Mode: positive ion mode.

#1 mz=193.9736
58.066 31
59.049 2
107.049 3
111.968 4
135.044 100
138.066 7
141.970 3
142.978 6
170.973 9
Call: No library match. No confident formula. RT 258 s.

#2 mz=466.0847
108.044 10 C6H6NO+
154.061 7 C6H8N3O2+
155.069 34 C6H9N3O2+•
156.011 76 C6H6NO2S+
156.077 75 C6H10N3O2+
197.943 6
243.088 8
245.104 7 C12H13N4O2+
262.923 8
310.073 23
329.027 8 C12H13N2O5S2+
357.754 6
417.061 6
466.086 100 C18H20N5O6S2+ (precursor)
Call: [M+H]+ of C18H19N5O6S2, probably COc1cc(NS(=O)(=O)c2ccc(NS(=O)(=O)c3ccc(N)cc3)cc2)nc(OC)n1. Class: Benzene and substituted derivatives. RT 258 s.
Candidates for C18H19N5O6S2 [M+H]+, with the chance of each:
- COc1cc(NS(=O)(=O)c2ccc(NS(=O)(=O)c3ccc(N)cc3)cc2)nc(OC)n1 73%
- other 27%

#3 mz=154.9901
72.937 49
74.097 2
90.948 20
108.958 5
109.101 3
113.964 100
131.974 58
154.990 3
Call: Reads as inorganic or metal-containing ion. RT 293 s.

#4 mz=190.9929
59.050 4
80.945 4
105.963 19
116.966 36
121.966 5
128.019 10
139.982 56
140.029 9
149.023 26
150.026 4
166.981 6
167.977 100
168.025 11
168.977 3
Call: Reads as inorganic or metal-containing ion. RT 267 s.

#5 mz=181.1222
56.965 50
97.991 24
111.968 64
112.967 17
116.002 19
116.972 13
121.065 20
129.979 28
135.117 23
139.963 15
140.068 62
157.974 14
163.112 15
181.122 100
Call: Tentative composition C11H17O2+. This spectrum alone may not be enough to confirm it. Much of the strong signal is not assigned to this ion. RT 260 s.

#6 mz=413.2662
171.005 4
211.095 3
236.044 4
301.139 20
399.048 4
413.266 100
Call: Ion formula C24H38NaO4+; adduct and structure open. A better scan would help confirm this. RT 284 s.

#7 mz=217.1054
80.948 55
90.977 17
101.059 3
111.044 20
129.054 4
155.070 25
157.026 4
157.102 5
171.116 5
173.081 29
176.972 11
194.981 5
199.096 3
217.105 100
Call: Tentative composition C9H14N4NaO+. This spectrum alone may not be enough to confirm it. RT 296 s.

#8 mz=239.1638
57.070 47 C4H9+
73.029 6 C3H5O2+
89.060 39
105.033 9 C7H5O+
109.101 12 C8H13+
123.080 10 C8H11O+
133.086 6
137.096 37 C9H13O+
165.091 27 C10H13O2+
172.096 6
183.101 100 C10H15O3+
195.124 6
221.118 6
239.164 32 C14H23O3+ (precursor)
Call: Ion C14H23O3+, likely [M+H]+ of C14H22O3; structure open. RT 285 s.

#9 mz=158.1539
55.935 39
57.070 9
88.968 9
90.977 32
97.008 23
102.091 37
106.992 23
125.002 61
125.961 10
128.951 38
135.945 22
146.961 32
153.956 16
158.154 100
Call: Ion C9H20NO+, likely [M+H]+ of C9H19NO; structure open. Much of the strong signal is not assigned to this ion. RT 272 s.

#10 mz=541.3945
57.034 5 C3H5O+
59.050 100 C3H7O+
59.925 3
64.978 4
74.024 3
75.879 3
85.001 3
117.091 38 C6H13O2+
175.133 10 C9H19O3+
200.952 4
486.207 3
Call: [M+H]+ of C27H56O10, probably PPG (9), CC(O)COC(C)COC(C)COC(C)COC(C)COC(C)COC(C)COC(C)COC(C)CO. Class: Organooxygen compounds. RT 294 s.
Candidates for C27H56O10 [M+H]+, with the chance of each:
- PPG (9), CC(O)COC(C)COC(C)COC(C)COC(C)COC(C)COC(C)COC(C)COC(C)CO 87%
- other 13%

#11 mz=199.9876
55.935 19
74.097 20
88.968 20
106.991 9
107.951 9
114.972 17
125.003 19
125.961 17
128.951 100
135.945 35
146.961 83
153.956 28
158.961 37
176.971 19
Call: Reads as inorganic or metal-containing ion. RT 270 s.

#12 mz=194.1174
58.066 16 C3H8N+
89.060 3
107.049 3 C7H7O+
111.968 2
135.044 49 C8H7O2+
136.047 2
138.066 8
141.970 2
142.978 3
170.973 4
194.117 100 C11H16NO2+ (precursor)
Call: Tentatively (4-carboxyphenyl)methyl-trimethylazanium, C[N+](C)(C)Cc1ccc(C(=O)O)cc1 (C11H16NO2, [M]+). RT 284 s.
Candidates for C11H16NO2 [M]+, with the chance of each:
- (4-carboxyphenyl)methyl-trimethylazanium, C[N+](C)(C)Cc1ccc(C(=O)O)cc1 56%
- (3-carboxyphenyl)methyl-trimethylazanium, C[N+](C)(C)Cc1cccc(C(=O)O)c1 6%
- other 38%

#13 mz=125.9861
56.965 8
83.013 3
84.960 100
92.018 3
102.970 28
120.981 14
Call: Reads as calcium adduct ion (CaC3H4NO2+). RT 286 s.

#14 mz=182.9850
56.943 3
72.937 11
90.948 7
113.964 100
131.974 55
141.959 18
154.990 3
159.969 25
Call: Reads as inorganic or metal-containing ion. RT 280 s.

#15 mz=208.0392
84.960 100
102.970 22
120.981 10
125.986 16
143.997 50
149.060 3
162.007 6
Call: Reads as calcium adduct ion (CaC7H10N3O2+). RT 284 s.

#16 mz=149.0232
65.039 3 C5H5+
87.044 2
88.953 2
93.033 1 C6H5O+
95.031 1
97.007 1
99.003 4
105.033 14 C7H5O+
121.028 17 C7H5O2+
122.019 16
126.972 4
132.004 3
144.983 3
149.023 100 C8H5O3+ (precursor)
Call: Ion formula C8H5O3+; adduct and structure open. A better scan would help confirm this. RT 263 s.

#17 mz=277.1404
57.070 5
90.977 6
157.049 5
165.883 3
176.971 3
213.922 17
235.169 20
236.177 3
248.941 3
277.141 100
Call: Ion formula C14H22NaO4+; adduct and structure open. This ion alone may not settle the call. RT 284 s.

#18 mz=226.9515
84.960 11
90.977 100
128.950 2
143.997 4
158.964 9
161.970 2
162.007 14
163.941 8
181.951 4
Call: Reads as inorganic or metal-containing ion. RT 264 s.

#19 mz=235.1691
57.070 15 C4H9+
90.977 1
91.054 1 C7H7+
109.102 1 C8H13+
123.044 1 C7H7O2+
170.958 2
179.107 23 C11H15O2+
180.109 1
195.088 2
235.169 100 C15H23O2+ (precursor)
Call: Tentatively 3,5-Ditert-butyl-4-hydroxybenzaldehyde, CC(C)(C)c1cc(C=O)cc(C(C)(C)C)c1O or a related isomer (C15H22O2, [M+H]+). RT 281 s.
Candidates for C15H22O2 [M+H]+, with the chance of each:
- 3,5-Ditert-butyl-4-hydroxybenzaldehyde, CC(C)(C)c1cc(C=O)cc(C(C)(C)C)c1O 44%
- 3,5-Di-tert-butylsalicylaldehyde, CC(C)(C)c1cc(C=O)c(O)c(C(C)(C)C)c1 6%
- other 50%

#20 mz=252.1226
57.070 3
80.948 7
196.060 86 C9H10NO4+
197.062 5
201.870 3
224.092 87 C11H14NO4+
225.094 4
252.123 100 C13H18NO4+ (precursor)
Call: Tentatively CCOC(=O)c1cc(C(=O)OCC)c(C)nc1C (C13H17NO4, [M+H]+). RT 299 s.
Candidates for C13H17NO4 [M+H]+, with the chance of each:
- CCOC(=O)c1cc(C(=O)OCC)c(C)nc1C 69%
- other 31%

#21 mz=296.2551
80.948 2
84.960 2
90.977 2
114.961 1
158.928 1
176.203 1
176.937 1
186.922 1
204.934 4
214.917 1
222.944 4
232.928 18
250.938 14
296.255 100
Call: Reads as inorganic or metal-containing ion. RT 298 s.

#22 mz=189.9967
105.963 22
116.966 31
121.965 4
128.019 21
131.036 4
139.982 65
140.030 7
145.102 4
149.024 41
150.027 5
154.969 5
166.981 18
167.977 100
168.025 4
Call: Reads as inorganic or metal-containing ion. RT 300 s.

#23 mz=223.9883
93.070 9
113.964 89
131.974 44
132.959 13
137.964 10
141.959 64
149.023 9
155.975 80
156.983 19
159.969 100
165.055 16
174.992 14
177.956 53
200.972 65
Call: Reads as inorganic or metal-containing ion. RT 285 s.

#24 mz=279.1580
57.070 12 C4H9+
59.993 2
71.086 3
80.948 32
90.976 4
107.966 2
149.023 100 C8H5O3+
150.027 3
167.034 4 C8H7O4+
219.055 2
279.157 3 C16H23O4+ (precursor)
Call: Ion C16H23O4+, likely [M+H]+ of C16H22O4; structure open. Class: Benzene and substituted derivatives. RT 266 s.
Candidates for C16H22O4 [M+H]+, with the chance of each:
- Dibutyl phthalate, CCCCOC(=O)c1ccccc1C(=O)OCCCC 30%
- Diisobutyl phthalate, CC(C)COC(=O)c1ccccc1C(=O)OCC(C)C 6%
- other 64%

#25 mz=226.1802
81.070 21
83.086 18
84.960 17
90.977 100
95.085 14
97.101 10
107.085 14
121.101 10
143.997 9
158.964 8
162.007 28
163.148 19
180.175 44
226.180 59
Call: Tentative composition C13H24NO2+. RT 261 s.

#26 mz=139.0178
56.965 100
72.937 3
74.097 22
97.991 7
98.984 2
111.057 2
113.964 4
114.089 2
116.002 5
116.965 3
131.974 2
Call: Reads as inorganic or metal-containing ion. RT 293 s.

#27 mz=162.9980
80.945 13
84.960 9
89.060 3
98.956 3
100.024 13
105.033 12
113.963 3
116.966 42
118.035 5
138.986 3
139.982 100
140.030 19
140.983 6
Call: Reads as inorganic or metal-containing ion. RT 288 s.

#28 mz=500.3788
57.034 5 C3H5O+
59.050 100 C3H7O+
90.977 3
95.985 3
115.075 4
117.091 41 C6H13O2+
124.026 3
129.089 3
133.080 3
175.133 16 C9H19O3+
233.175 3
407.824 3
467.959 3
477.790 3
Call: [M+NH4]+ of C24H50O9, probably PPG (8), CC(O)COC(C)COC(C)COC(C)COC(C)COC(C)COC(C)COC(C)CO. Class: Organooxygen compounds. RT 272 s.
Candidates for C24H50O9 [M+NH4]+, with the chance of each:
- PPG (8), CC(O)COC(C)COC(C)COC(C)COC(C)COC(C)COC(C)COC(C)CO 71%
- CC(O)COC(C)COC(C)COC(C)COCC(C)OCC(C)OCC(C)OCC(C)O 6%
- other 23%

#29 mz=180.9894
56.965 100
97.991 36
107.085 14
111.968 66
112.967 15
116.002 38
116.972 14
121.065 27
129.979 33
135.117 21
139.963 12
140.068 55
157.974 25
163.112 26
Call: Reads as inorganic or metal-containing ion. RT 265 s.

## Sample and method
Mass spectrometer: Q Exactive
Run details: run type: blank; method: C18 RP UHPLC positive, Q Exactive
Project: Neurogerm Core buffer-stored samples.
Repository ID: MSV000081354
